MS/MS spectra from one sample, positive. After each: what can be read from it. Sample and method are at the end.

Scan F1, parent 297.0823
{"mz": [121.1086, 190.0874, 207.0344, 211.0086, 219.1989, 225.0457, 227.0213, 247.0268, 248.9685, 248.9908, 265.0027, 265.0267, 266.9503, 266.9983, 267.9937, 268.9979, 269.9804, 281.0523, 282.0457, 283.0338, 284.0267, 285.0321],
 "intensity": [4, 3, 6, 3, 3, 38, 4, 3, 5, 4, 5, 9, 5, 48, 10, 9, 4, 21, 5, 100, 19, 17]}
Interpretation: Ion formula probably C14H12F3N2O2+. This scan alone may not settle the call. Some main peaks are unassigned, so the spectrum may be mixed. Observed at 425 s.

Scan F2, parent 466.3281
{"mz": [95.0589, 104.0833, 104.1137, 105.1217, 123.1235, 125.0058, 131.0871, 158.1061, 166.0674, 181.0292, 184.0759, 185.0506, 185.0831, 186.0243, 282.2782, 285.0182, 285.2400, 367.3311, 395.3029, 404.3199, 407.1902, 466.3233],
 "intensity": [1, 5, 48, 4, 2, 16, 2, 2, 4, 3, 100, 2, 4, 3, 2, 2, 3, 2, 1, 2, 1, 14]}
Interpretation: Ion formula probably C23H49NO6P+. This scan alone may not settle the call. Observed at 332 s.

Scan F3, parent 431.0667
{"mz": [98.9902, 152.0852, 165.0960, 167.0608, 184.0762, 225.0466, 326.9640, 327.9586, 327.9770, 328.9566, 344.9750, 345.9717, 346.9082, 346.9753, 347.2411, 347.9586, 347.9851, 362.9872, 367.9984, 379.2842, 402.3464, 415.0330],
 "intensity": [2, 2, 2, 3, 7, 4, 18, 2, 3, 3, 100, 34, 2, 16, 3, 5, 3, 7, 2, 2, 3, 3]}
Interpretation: Reads as inorganic or metal-containing ion. Estimated probability 0.80. Observed at 413 s.

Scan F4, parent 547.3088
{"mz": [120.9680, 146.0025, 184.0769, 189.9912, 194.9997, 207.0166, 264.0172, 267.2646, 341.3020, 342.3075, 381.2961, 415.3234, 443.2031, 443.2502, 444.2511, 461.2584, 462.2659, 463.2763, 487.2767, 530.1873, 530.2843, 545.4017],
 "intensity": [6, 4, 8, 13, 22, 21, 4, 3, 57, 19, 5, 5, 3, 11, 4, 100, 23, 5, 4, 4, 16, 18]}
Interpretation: Neutral losses: NH3 to 530.2843. Formula candidates: C28H43N4O7+, score 0.21. Observed at 429 s.

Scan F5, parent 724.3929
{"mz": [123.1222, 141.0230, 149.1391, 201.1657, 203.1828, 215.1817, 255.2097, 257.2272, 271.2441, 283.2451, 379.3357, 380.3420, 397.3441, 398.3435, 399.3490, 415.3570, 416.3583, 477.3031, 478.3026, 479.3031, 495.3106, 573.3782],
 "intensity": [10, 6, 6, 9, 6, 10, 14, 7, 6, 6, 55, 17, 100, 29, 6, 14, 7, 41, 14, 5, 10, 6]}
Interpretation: Peaks explained: 478.3026 C23H44NO9+, 477.3031 C24H45O9+, 397.3441 C28H45O+, 255.2097 C19H27+. Ion formula probably C34H62NO13S+. Estimated probability 0.56. Observed at 305 s.

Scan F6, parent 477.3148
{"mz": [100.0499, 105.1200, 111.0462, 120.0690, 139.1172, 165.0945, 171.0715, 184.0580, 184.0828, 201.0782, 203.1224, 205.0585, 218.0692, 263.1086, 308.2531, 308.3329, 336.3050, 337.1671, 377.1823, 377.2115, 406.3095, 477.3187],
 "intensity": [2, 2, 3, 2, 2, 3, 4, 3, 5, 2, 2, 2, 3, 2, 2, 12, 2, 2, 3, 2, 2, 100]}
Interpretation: Ion formula probably C26H46NaO6+. This scan alone may not settle the call. Observed at 405 s.

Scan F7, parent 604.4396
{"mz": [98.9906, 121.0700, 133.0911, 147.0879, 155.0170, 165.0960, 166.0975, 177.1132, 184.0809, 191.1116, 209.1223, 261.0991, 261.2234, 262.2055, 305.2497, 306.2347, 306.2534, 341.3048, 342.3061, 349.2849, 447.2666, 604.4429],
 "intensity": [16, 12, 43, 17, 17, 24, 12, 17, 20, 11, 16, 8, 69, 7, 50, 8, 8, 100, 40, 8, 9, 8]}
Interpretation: Likely formula C32H58O9 ([M+NH4]+, ion C32H62NO9+). This scan alone may not settle the call. Estimated probability 0.79. Observed at 403 s.

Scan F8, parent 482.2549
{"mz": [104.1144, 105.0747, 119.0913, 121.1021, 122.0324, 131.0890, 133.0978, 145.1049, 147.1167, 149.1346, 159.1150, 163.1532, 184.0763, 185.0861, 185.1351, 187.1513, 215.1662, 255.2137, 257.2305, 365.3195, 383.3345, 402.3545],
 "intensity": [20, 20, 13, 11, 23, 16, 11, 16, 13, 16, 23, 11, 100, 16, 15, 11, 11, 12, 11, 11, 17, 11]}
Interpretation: Small ions: 163.1532 C6H19N4O+, 121.1021 C9H13+. Observed at 322 s.

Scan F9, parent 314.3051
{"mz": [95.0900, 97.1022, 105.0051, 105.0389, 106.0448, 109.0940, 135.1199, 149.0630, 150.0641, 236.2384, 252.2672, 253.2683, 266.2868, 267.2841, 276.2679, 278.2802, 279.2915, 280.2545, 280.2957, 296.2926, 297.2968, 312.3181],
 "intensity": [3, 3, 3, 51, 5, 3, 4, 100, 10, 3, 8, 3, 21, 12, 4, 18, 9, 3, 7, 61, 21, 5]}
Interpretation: Neutral losses: H2O to 296.2926. Assigned ions: 296.2926 C19H38NO+, 266.2868 C18H36N+, 252.2672 C17H34N+. Ion formula probably C19H40NO2+. Some main peaks are unassigned, so the spectrum may be mixed. Observed at 334 s.

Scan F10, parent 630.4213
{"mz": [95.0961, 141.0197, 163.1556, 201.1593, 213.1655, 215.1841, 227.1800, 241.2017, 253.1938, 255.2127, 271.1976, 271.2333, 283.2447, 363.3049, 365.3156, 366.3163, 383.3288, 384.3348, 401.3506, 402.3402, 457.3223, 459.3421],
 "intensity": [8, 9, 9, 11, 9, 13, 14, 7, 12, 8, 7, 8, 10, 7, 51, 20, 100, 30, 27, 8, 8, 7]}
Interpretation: Ion formula C33H60NO10+; adduct and structure open. Another ion of the same compound would help confirm this. Observed at 319 s.

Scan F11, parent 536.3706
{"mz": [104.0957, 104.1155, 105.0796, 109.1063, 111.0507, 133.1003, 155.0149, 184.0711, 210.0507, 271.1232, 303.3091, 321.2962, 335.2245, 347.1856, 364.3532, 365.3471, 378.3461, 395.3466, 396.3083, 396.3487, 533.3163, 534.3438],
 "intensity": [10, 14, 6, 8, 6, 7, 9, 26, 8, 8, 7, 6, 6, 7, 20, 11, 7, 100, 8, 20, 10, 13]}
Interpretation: Peaks explained: 396.3083 C23H42NO4+, 364.3532 C24H46NO+, 210.0507 C6H13NO5P+, 184.0711 C5H15NO4P+, 133.1003 C10H13+. Ion formula probably C27H55NO7P+. Class: Glycerophospholipids. Estimated probability 0.78. Observed at 418 s.

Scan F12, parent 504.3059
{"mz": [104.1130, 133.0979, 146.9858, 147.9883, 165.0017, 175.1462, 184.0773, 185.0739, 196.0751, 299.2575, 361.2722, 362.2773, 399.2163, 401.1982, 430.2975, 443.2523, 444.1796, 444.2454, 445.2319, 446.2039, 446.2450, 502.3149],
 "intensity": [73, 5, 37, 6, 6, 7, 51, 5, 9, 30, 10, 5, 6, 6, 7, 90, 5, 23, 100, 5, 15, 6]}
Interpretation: Neutral losses: C3H9N to 445.2319. Peaks explained: 445.2319 C20H39NaO7P+, 444.2454 C20H40NNaO6P+, 443.2523 C21H41NaO6P+, 299.2575 C18H35O3+, 184.0773 C12H10NO+. Tentatively the lipid LPC 15:0 (C23H48NO7P, [M+Na]+). Estimated probability 0.59. Observed at 339 s.

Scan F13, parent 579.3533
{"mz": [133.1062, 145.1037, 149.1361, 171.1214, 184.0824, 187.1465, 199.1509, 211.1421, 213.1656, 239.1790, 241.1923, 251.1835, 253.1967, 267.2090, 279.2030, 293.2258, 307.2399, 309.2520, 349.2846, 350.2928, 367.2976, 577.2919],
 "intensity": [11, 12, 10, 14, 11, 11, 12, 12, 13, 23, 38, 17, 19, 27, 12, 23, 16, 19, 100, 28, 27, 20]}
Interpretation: Fragment formulas: 367.2976 C26H39O+, 349.2846 C26H37+, 267.2090 C20H27+, 241.1923 C18H25+. Ion formula probably C32H51O9+. Estimated probability 0.55. Observed at 301 s.

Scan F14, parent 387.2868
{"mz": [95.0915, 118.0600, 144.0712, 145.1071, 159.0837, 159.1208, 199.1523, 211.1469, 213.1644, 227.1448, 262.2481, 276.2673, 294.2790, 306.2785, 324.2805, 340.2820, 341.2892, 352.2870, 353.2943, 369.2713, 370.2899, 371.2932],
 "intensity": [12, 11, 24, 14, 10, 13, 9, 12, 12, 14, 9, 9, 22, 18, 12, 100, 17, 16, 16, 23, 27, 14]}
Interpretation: Ion formula C25H39O3+; adduct and structure open. This scan alone may not settle the call. Some main peaks are unassigned, so the spectrum may be mixed. Observed at 339 s.

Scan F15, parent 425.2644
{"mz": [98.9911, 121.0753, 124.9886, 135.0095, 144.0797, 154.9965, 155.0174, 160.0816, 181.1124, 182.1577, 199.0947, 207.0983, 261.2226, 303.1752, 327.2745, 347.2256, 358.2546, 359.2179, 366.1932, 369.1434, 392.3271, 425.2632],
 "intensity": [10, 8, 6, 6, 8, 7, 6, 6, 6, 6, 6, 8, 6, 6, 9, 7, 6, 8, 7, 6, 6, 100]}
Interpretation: Ion formula C20H42O7P+; adduct and structure open. This scan alone may not settle the call. Observed at 408 s.

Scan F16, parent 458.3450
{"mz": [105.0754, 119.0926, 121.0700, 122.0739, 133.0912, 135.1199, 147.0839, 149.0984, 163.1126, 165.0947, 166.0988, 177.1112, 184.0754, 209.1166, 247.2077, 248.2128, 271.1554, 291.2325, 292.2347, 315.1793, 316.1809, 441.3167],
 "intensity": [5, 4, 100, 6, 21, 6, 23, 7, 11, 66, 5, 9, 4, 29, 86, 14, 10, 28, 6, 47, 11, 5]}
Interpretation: Likely formula C25H44O6 ([M+NH4]+, ion C25H48NO6+). Observed at 391 s.

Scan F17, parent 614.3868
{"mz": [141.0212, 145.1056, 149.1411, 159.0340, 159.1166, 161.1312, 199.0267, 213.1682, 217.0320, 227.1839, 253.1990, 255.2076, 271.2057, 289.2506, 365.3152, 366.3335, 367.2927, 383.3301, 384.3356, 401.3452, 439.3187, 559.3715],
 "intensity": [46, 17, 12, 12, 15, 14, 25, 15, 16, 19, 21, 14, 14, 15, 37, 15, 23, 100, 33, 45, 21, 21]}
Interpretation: Ion formula probably C32H56NO10+. Another ion of the same compound would help confirm this. Estimated probability 0.73. Observed at 314 s.

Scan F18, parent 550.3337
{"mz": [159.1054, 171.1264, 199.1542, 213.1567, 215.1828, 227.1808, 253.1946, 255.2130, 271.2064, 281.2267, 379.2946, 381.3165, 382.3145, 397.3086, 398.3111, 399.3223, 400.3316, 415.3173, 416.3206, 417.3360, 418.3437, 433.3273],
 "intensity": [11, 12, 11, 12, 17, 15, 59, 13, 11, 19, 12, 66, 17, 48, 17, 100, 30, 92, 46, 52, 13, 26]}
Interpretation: Fragment formulas: 381.3165 C24H45OS+, 253.1946 C19H25+. Ion formula C27H52NO8S+; adduct and structure open. Class: Steroids and steroid derivatives. Estimated probability 0.99. Observed at 301 s.

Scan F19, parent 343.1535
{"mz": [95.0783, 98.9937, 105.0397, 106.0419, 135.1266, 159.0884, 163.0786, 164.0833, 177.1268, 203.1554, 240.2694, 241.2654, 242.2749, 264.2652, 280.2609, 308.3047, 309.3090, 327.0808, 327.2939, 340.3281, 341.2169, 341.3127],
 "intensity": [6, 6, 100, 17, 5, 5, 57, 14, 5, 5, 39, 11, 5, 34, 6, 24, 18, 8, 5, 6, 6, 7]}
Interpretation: Ion formula C20H23O5+; adduct and structure open. This scan alone may not settle the call. Some main peaks are unassigned, so the spectrum may be mixed. Observed at 374 s.

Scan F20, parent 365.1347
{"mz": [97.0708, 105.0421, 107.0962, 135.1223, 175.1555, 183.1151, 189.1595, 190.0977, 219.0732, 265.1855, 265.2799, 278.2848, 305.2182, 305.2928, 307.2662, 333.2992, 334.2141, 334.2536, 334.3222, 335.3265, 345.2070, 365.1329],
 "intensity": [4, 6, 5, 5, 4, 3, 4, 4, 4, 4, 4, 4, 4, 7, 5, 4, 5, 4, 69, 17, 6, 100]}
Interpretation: Ion formula probably C20H22NaO5+. This scan alone may not settle the call. Observed at 371 s.

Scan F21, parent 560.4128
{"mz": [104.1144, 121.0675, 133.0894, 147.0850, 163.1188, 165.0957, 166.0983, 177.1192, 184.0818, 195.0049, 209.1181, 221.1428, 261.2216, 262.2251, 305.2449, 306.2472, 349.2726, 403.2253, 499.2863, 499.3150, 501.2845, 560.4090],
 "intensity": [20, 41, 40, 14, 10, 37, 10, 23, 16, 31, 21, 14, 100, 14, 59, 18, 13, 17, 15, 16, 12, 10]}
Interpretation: Ion formula probably C30H58NO8+. This scan alone may not settle the call. Observed at 402 s.

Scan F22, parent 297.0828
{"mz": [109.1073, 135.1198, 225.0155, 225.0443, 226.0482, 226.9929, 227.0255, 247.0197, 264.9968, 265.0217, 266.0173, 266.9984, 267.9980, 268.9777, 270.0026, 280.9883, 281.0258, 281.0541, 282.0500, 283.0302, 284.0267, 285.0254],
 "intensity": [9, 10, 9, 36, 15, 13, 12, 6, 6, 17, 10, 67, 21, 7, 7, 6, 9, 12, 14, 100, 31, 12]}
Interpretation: Reads as siloxane background ion. This scan alone may not settle the call. Estimated probability 0.93. Observed at 342 s.

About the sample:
Source given for the study: animalia
Acquired on: maXis
Preparation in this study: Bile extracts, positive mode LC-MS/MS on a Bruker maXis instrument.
Method: positive mode LC-MS/MS, maXis
Material: bile
Data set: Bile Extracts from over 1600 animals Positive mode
